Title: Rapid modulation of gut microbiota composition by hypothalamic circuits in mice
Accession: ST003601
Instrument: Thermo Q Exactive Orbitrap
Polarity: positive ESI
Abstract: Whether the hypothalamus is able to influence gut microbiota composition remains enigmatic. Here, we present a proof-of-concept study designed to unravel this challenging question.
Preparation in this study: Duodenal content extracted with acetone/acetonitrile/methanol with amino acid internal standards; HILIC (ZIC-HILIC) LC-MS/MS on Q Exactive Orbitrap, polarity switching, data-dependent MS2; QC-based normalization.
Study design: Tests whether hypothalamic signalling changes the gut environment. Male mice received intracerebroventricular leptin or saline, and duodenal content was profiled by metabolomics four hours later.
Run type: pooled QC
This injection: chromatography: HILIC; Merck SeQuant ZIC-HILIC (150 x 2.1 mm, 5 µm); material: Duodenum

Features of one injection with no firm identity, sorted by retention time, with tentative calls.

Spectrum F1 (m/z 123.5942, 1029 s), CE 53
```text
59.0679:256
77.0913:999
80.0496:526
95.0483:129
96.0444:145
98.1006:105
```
Formula: undetermined. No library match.

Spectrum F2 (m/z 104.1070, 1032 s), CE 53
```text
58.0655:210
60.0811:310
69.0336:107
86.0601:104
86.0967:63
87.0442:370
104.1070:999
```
Composition C5H14NO+; not identified further. The spectrum may be mixed.
Annotated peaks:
  m/z 104.1070 C5H14NO+ precursor
  m/z 86.0967 C5H12N+
  m/z 60.0811 C3H10N+
  m/z 58.0655 C3H8N+

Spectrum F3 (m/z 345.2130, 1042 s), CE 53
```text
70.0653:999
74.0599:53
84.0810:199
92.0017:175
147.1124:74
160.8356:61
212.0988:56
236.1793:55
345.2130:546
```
Fragments with one fitting formula: 84.0810 C5H10N+, 74.0599 C3H8NO+, 70.0653 C4H8N+. Candidate ion formulas, none certain: C15H29N4O5+, score 0.14. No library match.

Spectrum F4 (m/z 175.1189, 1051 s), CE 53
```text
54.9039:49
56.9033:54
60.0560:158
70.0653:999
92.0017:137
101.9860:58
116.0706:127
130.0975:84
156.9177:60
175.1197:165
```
[M+H]+ of C6H14N4O2; best candidate, uncertain: Arginine, NC(N)=NCCCC(N)C(=O)O. Class: Carboxylic acids and derivatives.
Structure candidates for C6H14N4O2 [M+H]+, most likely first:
  0.66 Arginine, NC(N)=NCCCC(N)C(=O)O
  0.34 something else
Annotated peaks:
  m/z 175.1197 C6H15N4O2+ precursor
  m/z 130.0975 C5H12N3O+
  m/z 116.0706 C5H10NO2+
  m/z 70.0653 C4H8N+

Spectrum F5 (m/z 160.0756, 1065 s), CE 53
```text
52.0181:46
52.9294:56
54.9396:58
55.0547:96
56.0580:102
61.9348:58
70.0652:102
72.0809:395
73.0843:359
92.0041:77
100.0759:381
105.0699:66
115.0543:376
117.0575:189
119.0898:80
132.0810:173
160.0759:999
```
Ion C10H10NO+, likely [M+H]+ of C10H9NO; structure open.

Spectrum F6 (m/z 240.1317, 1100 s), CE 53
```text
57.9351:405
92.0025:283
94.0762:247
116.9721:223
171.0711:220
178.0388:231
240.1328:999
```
Composition C9H19N3NaO3+; not identified further. Another ion of the same compound would help confirm this. Some main peaks are unassigned, so the spectrum may be mixed.

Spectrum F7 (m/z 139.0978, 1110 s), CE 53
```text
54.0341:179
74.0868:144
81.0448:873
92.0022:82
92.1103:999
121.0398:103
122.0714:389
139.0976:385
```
Composition C6H11N4+; not identified further. The spectrum may be mixed.
Annotated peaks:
  m/z 139.0976 C6H11N4+ precursor
  m/z 122.0714 C6H8N3+
  m/z 81.0448 C4H5N2+
  m/z 54.0341 C3H4N+

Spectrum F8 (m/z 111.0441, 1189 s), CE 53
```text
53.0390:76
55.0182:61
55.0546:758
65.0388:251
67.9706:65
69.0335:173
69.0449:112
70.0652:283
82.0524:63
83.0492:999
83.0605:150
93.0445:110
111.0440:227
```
Precursor loses CO to 83.0492, C2H2O to 69.0335, CH2O2 to 65.0388. Fragments with one fitting formula: 83.0492 C5H7O+, 69.0449 C3H5N2+, 69.0335 C4H5O+, 65.0388 C5H5+, 55.0546 C4H7+, 55.0182 C3H3O+, 53.0390 C4H5+. Formula: undetermined. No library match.

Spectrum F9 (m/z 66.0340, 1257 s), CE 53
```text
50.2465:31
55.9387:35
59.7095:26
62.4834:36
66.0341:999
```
Ion formula probably C4H4N+. Another ion of the same compound would help confirm this.

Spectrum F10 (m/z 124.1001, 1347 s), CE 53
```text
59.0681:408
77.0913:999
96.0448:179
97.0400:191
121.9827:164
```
Formula: undetermined. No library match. The spectrum may be mixed.

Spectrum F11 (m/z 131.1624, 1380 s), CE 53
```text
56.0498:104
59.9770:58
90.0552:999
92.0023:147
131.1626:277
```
Ion formula probably C8H20N+. What was isolated is the M+1 isotope of that ion. The spectrum may be mixed.

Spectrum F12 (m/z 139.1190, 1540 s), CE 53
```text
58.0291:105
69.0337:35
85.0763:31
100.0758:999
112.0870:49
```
Formula: undetermined. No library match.

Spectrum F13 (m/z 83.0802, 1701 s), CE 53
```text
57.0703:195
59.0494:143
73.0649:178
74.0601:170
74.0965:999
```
Formula: undetermined. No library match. The spectrum may be mixed.

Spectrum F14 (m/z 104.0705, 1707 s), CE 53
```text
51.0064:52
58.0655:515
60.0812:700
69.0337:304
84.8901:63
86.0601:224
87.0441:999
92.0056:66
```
Ion C4H10NO2+, likely [M+H]+ of C4H9NO2; structure open. The spectrum may be mixed.
Structure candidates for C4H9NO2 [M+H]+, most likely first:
  0.29 gamma-Aminobutyric acid, NCCCC(=O)O
  0.04 3-Aminobutanoic acid, CC(N)CC(=O)O
  0.67 something else
Annotated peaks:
  m/z 87.0441 C4H7O2+
  m/z 86.0601 C4H8NO+
  m/z 69.0337 C4H5O+
  m/z 60.0812 C3H10N+
  m/z 58.0655 C3H8N+

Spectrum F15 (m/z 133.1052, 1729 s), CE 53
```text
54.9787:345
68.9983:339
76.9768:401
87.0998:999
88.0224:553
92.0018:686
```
Ion formula probably C6H14NO2+. What was isolated is the M+1 isotope of that ion.
